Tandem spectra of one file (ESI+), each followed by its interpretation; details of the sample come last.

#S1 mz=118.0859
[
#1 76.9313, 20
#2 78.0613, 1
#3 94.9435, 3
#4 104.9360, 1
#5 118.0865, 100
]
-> Composition C5H12NO2+; not identified further. This scan alone may not settle the call. Retention time: 7.1 min.

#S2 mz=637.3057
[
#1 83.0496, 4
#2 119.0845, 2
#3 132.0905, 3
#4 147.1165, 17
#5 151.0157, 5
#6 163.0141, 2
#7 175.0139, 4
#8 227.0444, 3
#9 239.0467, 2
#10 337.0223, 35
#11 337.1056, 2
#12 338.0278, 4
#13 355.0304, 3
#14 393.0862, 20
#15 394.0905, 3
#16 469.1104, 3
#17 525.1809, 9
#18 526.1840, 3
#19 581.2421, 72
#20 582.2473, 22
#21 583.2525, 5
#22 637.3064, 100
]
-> Tentative composition C33H51O8P2+. (p = 0.58). Retention time: 7.1 min.
Annotated peaks: 83.0496 C5H7O+; 147.1165 C11H15+; 151.0157 C4H8O4P+; 175.0139 C6H8O4P+; 337.0223 C11H15O8P2+; 393.0862 C15H23O8P2+; 525.1809 C25H35O8P2+; 581.2421 C29H43O8P2+ loss of C4H8; 637.3064 precursor
Candidates for C33H50O8P2 [M+H]+, with the chance of each: 0.47 CC(C)(C)c1ccc(OP2(=O)OCC3(CO2)COP(=O)(Oc2ccc(C(C)(C)C)cc2C(C)(C)C)OC3)c(C(C)(C)C)c1; 0.53 not listed

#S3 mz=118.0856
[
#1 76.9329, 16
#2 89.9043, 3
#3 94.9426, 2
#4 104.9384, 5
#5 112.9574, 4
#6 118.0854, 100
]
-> Composition C5H12NO2+; not identified further. This scan alone may not settle the call. Retention time: 7.1 min.

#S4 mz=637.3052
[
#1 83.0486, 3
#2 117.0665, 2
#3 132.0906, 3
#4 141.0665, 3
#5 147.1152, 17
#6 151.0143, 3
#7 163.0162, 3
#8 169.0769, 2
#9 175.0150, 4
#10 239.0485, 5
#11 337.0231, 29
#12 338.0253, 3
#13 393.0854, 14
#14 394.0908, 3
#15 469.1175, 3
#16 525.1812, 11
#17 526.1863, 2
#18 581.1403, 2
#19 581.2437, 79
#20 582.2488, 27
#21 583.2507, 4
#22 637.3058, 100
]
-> Tentative composition C33H51O8P2+. Retention time: 7.1 min.

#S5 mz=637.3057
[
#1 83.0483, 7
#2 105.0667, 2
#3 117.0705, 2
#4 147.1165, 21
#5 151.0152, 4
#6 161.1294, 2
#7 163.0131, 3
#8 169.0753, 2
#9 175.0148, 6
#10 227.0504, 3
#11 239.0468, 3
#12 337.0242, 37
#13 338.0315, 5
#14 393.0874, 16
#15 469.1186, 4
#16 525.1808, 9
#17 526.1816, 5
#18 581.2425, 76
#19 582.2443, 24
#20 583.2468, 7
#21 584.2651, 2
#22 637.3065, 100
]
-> Tentative composition C33H51O8P2+. (p = 0.70). Retention time: 7.1 min.
Annotated peaks: 83.0483 C5H7O+; 147.1165 C11H15+; 151.0152 C4H8O4P+; 175.0148 C6H8O4P+; 239.0468 C11H12O4P+; 337.0242 C18H10O5P+; 525.1808 C25H35O8P2+; 581.2425 C29H43O8P2+ loss of C4H8; 637.3065 precursor
Candidates for C33H50O8P2 [M+H]+, with the chance of each: 0.48 CC(C)(C)c1ccc(OP2(=O)OCC3(CO2)COP(=O)(Oc2ccc(C(C)(C)C)cc2C(C)(C)C)OC3)c(C(C)(C)C)c1; 0.52 not listed

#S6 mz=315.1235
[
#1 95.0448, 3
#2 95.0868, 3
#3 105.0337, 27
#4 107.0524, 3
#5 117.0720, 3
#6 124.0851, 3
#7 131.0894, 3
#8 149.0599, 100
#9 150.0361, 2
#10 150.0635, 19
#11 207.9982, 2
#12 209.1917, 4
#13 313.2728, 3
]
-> Tentatively Diethylene glycol dibenzoate, O=C(OCCOCCOC(=O)c1ccccc1)c1ccccc1 or a related isomer (C18H18O5, [M+H]+). This scan alone may not settle the call. (p = 0.54). Retention time: 7.2 min.
Annotated peaks: 105.0337 C7H5O+; 149.0599 C9H9O2+
Candidates for C18H18O5 [M+H]+, with the chance of each: 0.46 Diethylene glycol dibenzoate, O=C(OCCOCCOC(=O)c1ccccc1)c1ccccc1; 0.54 not listed

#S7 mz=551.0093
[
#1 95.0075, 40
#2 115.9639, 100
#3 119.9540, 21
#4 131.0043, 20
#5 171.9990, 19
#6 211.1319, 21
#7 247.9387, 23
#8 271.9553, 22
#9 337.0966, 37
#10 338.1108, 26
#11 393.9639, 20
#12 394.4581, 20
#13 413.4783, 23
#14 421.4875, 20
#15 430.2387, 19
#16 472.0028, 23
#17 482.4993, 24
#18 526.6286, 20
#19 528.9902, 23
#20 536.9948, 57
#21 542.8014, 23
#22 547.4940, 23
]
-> No confident formula. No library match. Retention time: 7.2 min.

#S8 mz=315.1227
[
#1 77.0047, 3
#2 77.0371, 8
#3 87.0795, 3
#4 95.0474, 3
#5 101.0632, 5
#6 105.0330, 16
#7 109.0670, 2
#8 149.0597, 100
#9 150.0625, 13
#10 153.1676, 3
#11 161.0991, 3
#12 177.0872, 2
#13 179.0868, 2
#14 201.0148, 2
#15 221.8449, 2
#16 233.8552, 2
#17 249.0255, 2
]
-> Tentatively Diethylene glycol dibenzoate, O=C(OCCOCCOC(=O)c1ccccc1)c1ccccc1 or a related isomer (C18H18O5, [M+H]+). This scan alone may not settle the call. (p = 0.69). Retention time: 7.2 min.
Annotated peaks: 105.0330 C7H5O+; 149.0597 C9H9O2+
Candidates for C18H18O5 [M+H]+, with the chance of each: 0.46 Diethylene glycol dibenzoate, O=C(OCCOCCOC(=O)c1ccccc1)c1ccccc1; 0.54 not listed

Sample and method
Sample origin: Homo sapiens
Acquired on: maXis
Sample: recent antibiotic use: <1 month; material: stool; extract: ethanol extraction
Study: CMI - UVA Fecal Metabolomics 10.11.2018
